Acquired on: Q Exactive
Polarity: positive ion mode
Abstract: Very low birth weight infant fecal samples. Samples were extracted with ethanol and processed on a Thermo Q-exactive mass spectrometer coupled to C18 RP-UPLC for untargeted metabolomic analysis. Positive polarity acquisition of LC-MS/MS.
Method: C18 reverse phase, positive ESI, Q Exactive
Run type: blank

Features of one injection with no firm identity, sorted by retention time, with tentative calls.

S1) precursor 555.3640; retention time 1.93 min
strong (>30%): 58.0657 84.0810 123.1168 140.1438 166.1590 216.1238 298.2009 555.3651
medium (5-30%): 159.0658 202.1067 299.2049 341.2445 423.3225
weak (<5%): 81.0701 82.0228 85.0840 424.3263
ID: Ion C29H51N2O8+, likely [M+H]+ of C29H50N2O8; structure open. (p = 0.90).
Annotated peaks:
- 58.0657 C3H8N+
- 81.0701 C6H9+
- 84.0810 C5H10N+
- 123.1168 C9H15+
- 140.1438 C9H18N+
- 159.0658 C7H11O4+
- 166.1590 C11H20N+
- 202.1067 C9H16NO4+
- 216.1238 C10H18NO4+
- 298.2009 C16H28NO4+
- 341.2445 C18H33N2O4+
- 423.3225 C24H43N2O4+ (C5H8O4 lost)
- 555.3651 C29H51N2O8+ (precursor)

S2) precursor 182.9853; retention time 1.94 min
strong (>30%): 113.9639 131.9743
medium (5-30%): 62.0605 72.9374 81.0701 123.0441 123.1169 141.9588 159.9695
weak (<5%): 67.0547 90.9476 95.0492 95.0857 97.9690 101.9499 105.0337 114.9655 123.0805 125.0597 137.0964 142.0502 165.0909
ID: Reads as inorganic or metal-containing ion. (p = 0.80)

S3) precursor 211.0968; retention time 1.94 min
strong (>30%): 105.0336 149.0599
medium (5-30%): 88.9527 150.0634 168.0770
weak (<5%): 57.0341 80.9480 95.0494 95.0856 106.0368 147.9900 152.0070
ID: Likely 2-(2-Hydroxyethoxy)ethyl benzoate, O=C(OCCOCCO)c1ccccc1 (C11H14O4, [M+H]+). Class: Benzene and substituted derivatives. (p = 0.73).
Possible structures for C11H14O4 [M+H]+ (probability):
- 2-(2-Hydroxyethoxy)ethyl benzoate, O=C(OCCOCCO)c1ccccc1 (0.73)
- none of these (0.27)
Annotated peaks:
- 57.0341 C3H5O+ (C8H10O3 lost)
- 105.0336 C7H5O+ benzoyl
- 149.0599 C9H9O2+ (C2H6O2 lost)

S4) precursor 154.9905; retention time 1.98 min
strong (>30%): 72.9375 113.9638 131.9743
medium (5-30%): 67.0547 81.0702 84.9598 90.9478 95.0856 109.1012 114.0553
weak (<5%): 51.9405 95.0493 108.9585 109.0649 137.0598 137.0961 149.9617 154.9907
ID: Reads as inorganic or metal-containing ion. (p = 0.80)

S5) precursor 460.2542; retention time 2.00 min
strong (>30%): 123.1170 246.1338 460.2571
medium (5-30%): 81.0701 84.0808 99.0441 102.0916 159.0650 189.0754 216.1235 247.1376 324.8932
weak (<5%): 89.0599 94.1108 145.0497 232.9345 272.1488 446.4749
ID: Ion C22H38NO9+, likely [M+H]+ of C22H37NO9; structure open. (p = 0.85).
Possible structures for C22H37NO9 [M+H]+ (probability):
- COC(=O)CCC(=O)OC1CC(C)(C)N(CCOC(=O)CCC(=O)OCCO)C(C)(C)C1 (in silico) (0.20)
- none of these (0.80)
Annotated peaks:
- 81.0701 C6H9+
- 84.0808 C5H10N+
- 89.0599 C4H9O2+
- 99.0441 C5H7O2+
- 102.0916 C5H12NO+
- 123.1170 C9H15+
- 145.0497 C6H9O4+
- 159.0650 C7H11O4+
- 189.0754 C8H13O5+
- 216.1235 C10H18NO4+
- 246.1338 C11H20NO5+
- 272.1488 C13H22NO5+ (C9H16O4 lost)
- 460.2571 C22H38NO9+ (precursor)

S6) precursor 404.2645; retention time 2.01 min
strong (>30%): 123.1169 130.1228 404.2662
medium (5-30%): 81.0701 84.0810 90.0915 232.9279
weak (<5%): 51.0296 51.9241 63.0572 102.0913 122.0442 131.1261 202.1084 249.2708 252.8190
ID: Best ion formula, uncertain: C20H38NO7+. (p = 0.61).
Annotated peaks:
- 81.0701 C6H9+
- 84.0810 C5H10N+
- 90.0915 C4H12NO+
- 123.1169 C9H15+
- 130.1228 C7H16NO+
- 202.1084 C9H16NO4+
- 404.2662 C20H38NO7+ (precursor)

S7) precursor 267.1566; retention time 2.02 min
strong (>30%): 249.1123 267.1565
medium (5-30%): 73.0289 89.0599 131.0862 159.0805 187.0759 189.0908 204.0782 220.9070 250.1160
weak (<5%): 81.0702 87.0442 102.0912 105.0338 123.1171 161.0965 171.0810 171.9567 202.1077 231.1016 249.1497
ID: Best ion formula, uncertain: C13H24NaO4+. A better scan would help confirm this. Much of the strong signal is not assigned to this ion.

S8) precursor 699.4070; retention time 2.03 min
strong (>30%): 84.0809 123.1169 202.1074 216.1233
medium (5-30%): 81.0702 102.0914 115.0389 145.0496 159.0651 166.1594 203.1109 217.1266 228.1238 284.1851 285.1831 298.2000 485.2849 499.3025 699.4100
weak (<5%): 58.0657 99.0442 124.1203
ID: By mass alone: 166.1594 C11H20N+, 123.1169 C9H15+, 115.0389 C5H7O3+, 102.0914 C5H12NO+, 84.0809 C5H10N+, 81.0702 C6H9+. No confident formula. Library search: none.

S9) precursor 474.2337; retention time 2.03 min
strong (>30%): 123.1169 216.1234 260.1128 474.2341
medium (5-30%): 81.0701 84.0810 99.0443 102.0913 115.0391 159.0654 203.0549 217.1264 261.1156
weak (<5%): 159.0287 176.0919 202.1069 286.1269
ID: Best ion formula, uncertain: C22H36NO10+. (p = 0.70).
Annotated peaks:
- 81.0701 C6H9+
- 84.0810 C5H10N+
- 99.0443 C5H7O2+
- 102.0913 C5H12NO+
- 115.0391 C5H7O3+
- 123.1169 C9H15+
- 159.0654 C7H11O4+
- 176.0919 C7H14NO4+
- 203.0549 C8H11O6+
- 216.1234 C10H18NO4+
- 260.1128 C11H18NO6+
- 474.2341 C22H36NO10+ (precursor)

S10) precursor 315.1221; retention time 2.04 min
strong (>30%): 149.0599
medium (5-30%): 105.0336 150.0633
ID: Likely Diethylene glycol dibenzoate, O=C(OCCOCCOC(=O)c1ccccc1)c1ccccc1 (C18H18O5, [M+H]+). (p = 0.84).
Possible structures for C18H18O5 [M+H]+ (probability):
- Diethylene glycol dibenzoate, O=C(OCCOCCOC(=O)c1ccccc1)c1ccccc1 (0.84)
- none of these (0.16)
Annotated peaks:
- 105.0336 C7H5O+ benzoyl
- 149.0599 C9H9O2+ (C9H10O3 lost)

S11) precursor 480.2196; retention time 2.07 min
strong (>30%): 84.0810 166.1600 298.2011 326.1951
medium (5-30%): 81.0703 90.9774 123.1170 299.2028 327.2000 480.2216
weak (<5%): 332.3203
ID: By mass alone: 123.1170 C9H15+, 84.0810 C5H10N+, 81.0703 C6H9+. No confident formula. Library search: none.

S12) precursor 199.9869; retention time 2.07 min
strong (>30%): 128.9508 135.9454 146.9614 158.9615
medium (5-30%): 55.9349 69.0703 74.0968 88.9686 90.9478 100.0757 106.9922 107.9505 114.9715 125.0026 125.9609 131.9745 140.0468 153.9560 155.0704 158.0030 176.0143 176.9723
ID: Reads as inorganic or metal-containing ion. (p = 0.80)

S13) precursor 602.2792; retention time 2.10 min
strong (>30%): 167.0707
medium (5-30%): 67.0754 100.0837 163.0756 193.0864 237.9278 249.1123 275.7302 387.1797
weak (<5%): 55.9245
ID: Tentative formulas, best first: C32H44NO8S+ 0.51. Assuming C32H44NO8S+: assigned ions: 387.1797 C22H27O6+, 249.1123 C14H17O4+, 193.0864 C11H13O3+, 167.0707 C9H11O3+, 163.0756 C10H11O2+. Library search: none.

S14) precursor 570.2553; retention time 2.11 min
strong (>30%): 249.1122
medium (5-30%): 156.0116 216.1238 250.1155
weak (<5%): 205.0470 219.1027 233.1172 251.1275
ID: Ion C27H40NO12+, likely [M+NH4]+ of C27H36O12; structure open. Class: Lignan glycosides. (p = 0.97).
Possible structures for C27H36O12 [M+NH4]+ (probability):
- Lyoniside, COc1cc(C2c3c(cc(OC)c(O)c3OC)CC(CO)C2COC2OCC(O)C(O)C2O)cc(OC)c1O (0.30)
- none of these (0.70)
Annotated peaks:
- 216.1238 C10H18NO4+
- 249.1122 C14H17O4+
- 251.1275 C14H19O4+

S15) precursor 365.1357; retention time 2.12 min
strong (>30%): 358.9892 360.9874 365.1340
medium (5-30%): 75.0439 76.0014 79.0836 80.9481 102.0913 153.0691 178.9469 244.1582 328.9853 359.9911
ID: Composition C20H22NaO5+; not identified further. This ion alone may not settle the call. Much of the strong signal is not assigned to this ion.

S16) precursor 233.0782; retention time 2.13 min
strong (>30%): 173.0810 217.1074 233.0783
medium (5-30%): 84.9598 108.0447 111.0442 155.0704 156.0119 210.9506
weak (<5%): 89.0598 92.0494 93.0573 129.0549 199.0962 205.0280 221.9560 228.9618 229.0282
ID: Reads as inorganic or metal-containing ion. A better scan would help confirm this. (p = 0.76)

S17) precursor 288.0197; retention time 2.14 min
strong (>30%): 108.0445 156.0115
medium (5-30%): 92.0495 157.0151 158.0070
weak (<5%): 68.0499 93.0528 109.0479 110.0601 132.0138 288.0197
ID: Tentatively Cc1onc(NS(=O)(=O)c2ccc(N)cc2)c1Cl (C10H10ClN3O3S, [M+H]+). (p = 0.67).
Possible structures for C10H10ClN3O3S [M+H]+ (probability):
- Cc1onc(NS(=O)(=O)c2ccc(N)cc2)c1Cl (0.67)
- none of these (0.33)
Annotated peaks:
- 92.0495 C6H6N+ (C4H5ClN2O3S lost)
- 108.0445 C6H6NO+ (C4H5ClN2O2S lost)
- 156.0115 C6H6NO2S+ (C4H5ClN2O lost)
- 288.0197 C10H11ClN3O3S+ (precursor)

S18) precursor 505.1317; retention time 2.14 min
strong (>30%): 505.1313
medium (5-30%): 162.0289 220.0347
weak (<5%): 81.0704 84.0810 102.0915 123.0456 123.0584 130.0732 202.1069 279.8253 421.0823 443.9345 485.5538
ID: By mass alone: 102.0915 C5H12NO+, 84.0810 C5H10N+, 81.0704 C6H9+. No confident formula. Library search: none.

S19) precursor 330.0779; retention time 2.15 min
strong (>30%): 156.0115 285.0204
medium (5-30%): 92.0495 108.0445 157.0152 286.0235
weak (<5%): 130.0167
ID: Mass differences fit C2H7N to 285.0204. By mass alone: 108.0445 C6H6NO+, 92.0495 C6H6N+. No confident formula. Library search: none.

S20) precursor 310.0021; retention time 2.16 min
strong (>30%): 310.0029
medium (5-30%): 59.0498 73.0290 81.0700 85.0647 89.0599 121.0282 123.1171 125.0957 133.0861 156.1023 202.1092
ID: Composition C10H10ClN3NaO3S+; not identified further. This ion alone may not settle the call. (p = 0.92).
Annotated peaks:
- 59.0498 C3H7O+
- 73.0290 C3H5O2+
- 81.0700 C6H9+
- 85.0647 C5H9O+
- 89.0599 C4H9O2+
- 121.0282 C7H5O2+ (C3H5ClN3NaOS lost)
- 310.0029 C10H10ClN3NaO3S+ (precursor)

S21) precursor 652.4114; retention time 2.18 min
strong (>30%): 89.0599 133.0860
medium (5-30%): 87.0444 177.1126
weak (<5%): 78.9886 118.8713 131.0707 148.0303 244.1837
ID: Likely HO-PEG14-OH, OCCOCCOCCOCCOCCOCCOCCOCCOCCOCCOCCOCCOCCOCCO (C28H58O15, [M+NH4]+). Class: Organooxygen compounds. (p = 0.86).
Possible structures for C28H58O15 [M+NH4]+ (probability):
- HO-PEG14-OH, OCCOCCOCCOCCOCCOCCOCCOCCOCCOCCOCCOCCOCCOCCO (0.86)
- none of these (0.14)
Annotated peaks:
- 87.0444 C4H7O2+
- 89.0599 C4H9O2+
- 133.0860 C6H13O3+
- 177.1126 C8H17O4+

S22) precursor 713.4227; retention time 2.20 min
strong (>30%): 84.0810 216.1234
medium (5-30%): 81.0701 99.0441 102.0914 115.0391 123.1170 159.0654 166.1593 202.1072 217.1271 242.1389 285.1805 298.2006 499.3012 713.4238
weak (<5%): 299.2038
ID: Best ion formula, uncertain: C36H61N2O12+. (p = 0.67).
Annotated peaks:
- 81.0701 C6H9+
- 84.0810 C5H10N+
- 99.0441 C5H7O2+
- 102.0914 C5H12NO+
- 115.0391 C5H7O3+
- 123.1170 C9H15+
- 159.0654 C7H11O4+
- 166.1593 C11H20N+
- 202.1072 C9H16NO4+
- 216.1234 C10H18NO4+
- 242.1389 C12H20NO4+
- 285.1805 C14H25N2O4+
- 298.2006 C16H28NO4+
- 499.3012 C25H43N2O8+
- 713.4238 C36H61N2O12+ (precursor)
